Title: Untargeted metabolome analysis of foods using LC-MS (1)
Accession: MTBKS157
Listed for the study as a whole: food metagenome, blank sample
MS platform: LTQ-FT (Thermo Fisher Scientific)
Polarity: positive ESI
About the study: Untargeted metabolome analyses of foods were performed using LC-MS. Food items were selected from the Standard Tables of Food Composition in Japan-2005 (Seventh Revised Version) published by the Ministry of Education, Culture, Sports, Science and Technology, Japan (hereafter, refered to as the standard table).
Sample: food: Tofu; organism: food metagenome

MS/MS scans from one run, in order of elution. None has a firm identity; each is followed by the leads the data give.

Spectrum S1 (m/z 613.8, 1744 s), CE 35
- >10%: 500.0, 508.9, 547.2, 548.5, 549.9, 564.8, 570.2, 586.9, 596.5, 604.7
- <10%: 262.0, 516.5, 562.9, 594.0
Reads as inorganic or metal-containing ion.

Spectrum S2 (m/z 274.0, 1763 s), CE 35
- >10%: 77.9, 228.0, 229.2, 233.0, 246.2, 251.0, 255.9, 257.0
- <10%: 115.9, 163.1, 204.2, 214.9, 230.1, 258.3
Reads as inorganic or metal-containing ion.

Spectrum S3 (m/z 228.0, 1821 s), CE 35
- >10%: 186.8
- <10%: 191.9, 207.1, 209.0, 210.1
Reads as inorganic or metal-containing ion.

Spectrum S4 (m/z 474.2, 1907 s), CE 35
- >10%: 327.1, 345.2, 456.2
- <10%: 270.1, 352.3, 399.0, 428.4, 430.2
[M+H]+ of C20H23N7O7; best candidate, uncertain: Folinic acid, Nc1nc(=O)c2c([nH]1)NCC(CNc1ccc(C(=O)NC(CCC(=O)O)C(=O)O)cc1)N2C=O.
Candidates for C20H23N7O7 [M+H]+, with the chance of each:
- Folinic acid, Nc1nc(=O)c2c([nH]1)NCC(CNc1ccc(C(=O)NC(CCC(=O)O)C(=O)O)cc1)N2C=O: 0.56
- 10-Formyltetrahydrofolate, Nc1nc2c(c(=O)[nH]1)NC(CN(C=O)c1ccc(C(=O)NC(CCC(=O)O)C(=O)O)cc1)CN2: 0.04
- not listed: 0.40

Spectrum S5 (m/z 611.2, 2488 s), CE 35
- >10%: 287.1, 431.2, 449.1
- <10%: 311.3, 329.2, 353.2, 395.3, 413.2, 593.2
Tentative composition C27H31O16+. A better scan would help confirm this.

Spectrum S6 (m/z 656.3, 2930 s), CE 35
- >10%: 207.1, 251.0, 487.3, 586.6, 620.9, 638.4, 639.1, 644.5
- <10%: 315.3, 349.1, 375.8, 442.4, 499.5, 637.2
Reads as multiply charged ion. Another ion of the same compound would help confirm this. The spectrum may be mixed.

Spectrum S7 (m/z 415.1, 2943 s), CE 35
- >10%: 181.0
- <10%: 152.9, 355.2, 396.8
Reads as inorganic or metal-containing ion.

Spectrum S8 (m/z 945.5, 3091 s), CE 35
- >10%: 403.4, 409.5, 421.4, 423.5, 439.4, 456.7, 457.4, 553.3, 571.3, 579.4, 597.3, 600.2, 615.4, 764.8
Tentative composition C47H77O19+.
Candidates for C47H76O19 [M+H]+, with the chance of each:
- Kudzusaponin SA2, CC1(C)CC2C3=CCC4C5(C)CCC(OC6OC(C(=O)O)C(O)C(O)C6OC6OC(CO)C(O)C(O)C6O)C(C)(CO)C5CCC4(C)C3(C)CCC2(C)C(OC2OCC(O)C(O)C2O)C1O: 0.29
- CC1(C)CC2C3=CCC4C5(C)CCC(OC6OC(C(=O)O)C(O)C(O)C6O)C(C)(CO)C5CCC4(C)C3(C)CCC2(C)C(OC2OCC(O)C(OC3OC(CO)C(O)C(O)C3O)C2O)C1O: 0.03
- not listed: 0.68

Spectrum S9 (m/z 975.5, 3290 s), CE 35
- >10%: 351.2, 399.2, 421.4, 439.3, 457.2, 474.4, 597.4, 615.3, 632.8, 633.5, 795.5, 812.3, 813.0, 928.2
Tentative composition C48H79O20+.

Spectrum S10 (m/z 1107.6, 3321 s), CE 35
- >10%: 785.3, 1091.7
Tentative composition C53H87O24+. A better scan would help confirm this.

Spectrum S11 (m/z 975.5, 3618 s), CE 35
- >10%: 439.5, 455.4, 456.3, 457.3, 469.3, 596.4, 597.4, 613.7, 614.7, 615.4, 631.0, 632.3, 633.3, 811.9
Tentative composition C48H79O20+.

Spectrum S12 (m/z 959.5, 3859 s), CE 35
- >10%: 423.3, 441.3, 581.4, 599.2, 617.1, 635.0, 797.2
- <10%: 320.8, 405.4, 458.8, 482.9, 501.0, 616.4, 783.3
Tentative composition C48H79O19+.

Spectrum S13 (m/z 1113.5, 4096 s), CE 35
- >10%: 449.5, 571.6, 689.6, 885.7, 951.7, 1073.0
Tentatively Escin, CC=C(C)C(=O)OC1C(OC(C)=O)C2(CO)C(O)CC3(C)C(=CCC4C5(C)CCC(OC6OC(C(=O)O)C(OC7OC(CO)C(O)C(O)C7O)C(O)C6OC6OC(CO)C(O)C(O)C6O)C(C)(CO)C5CCC43C)C2CC1(C)C or a related isomer (C55H86O24, [M+H-H2O]+).

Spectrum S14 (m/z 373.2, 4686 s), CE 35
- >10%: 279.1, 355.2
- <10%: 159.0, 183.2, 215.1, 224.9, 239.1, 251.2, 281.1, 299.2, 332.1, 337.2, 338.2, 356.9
Tentative composition C23H33O4+.

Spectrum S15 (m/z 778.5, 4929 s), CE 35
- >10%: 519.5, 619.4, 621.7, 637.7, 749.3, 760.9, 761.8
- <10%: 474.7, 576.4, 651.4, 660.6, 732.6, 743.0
Tentative composition C41H74KNO8P+. Another ion of the same compound would help confirm this.

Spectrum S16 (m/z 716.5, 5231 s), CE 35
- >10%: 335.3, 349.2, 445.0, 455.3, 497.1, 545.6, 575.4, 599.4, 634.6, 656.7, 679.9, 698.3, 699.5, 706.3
Tentative composition C39H75NO8P+. A better scan would help confirm this.

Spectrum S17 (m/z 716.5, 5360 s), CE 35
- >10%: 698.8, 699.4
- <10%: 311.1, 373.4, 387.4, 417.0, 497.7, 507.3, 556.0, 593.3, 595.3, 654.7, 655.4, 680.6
Tentative composition C39H75NO8P+. A better scan would help confirm this.

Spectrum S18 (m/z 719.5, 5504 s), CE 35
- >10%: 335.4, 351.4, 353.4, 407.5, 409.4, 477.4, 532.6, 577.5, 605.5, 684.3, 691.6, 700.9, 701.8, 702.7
Tentative composition C39H69NaO8P+. Another ion of the same compound would help confirm this.

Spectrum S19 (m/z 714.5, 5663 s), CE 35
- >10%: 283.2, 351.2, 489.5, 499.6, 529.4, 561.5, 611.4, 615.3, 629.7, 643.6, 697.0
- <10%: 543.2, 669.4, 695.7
Tentative composition C40H77NO7P+. Another ion of the same compound would help confirm this.

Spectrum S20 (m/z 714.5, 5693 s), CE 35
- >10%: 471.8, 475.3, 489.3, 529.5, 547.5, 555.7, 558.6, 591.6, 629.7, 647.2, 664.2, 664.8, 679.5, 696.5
Tentative composition C40H77NO7P+. Another ion of the same compound would help confirm this.

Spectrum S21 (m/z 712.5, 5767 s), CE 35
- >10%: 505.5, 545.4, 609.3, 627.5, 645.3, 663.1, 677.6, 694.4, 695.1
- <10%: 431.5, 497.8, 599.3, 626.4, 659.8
Tentative composition C40H75NO7P+. Another ion of the same compound would help confirm this.

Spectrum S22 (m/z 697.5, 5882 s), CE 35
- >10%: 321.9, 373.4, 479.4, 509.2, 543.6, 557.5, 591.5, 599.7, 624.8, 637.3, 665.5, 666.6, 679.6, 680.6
Reads as inorganic or metal-containing ion.

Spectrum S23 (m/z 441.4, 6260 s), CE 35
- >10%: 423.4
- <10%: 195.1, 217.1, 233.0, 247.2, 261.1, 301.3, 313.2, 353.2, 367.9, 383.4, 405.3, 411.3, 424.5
Tentative composition C30H49O2+. A better scan would help confirm this.

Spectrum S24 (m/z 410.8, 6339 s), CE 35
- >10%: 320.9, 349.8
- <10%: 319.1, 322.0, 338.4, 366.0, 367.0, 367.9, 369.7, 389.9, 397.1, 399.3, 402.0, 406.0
Reads as inorganic or metal-containing ion.

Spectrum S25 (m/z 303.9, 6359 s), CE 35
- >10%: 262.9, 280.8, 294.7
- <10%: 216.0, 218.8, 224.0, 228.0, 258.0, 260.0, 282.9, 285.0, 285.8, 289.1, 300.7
Reads as inorganic or metal-containing ion.

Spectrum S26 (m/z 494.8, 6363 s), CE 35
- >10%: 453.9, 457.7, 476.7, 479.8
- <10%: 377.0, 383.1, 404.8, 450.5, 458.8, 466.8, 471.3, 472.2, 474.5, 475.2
Reads as inorganic or metal-containing ion.

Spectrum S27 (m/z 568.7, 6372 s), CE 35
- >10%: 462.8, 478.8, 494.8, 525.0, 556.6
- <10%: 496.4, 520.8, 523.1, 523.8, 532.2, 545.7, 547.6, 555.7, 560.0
Reads as inorganic or metal-containing ion.

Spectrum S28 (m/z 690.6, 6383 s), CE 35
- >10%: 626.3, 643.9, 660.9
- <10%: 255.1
Reads as inorganic or metal-containing ion. The spectrum may be mixed.
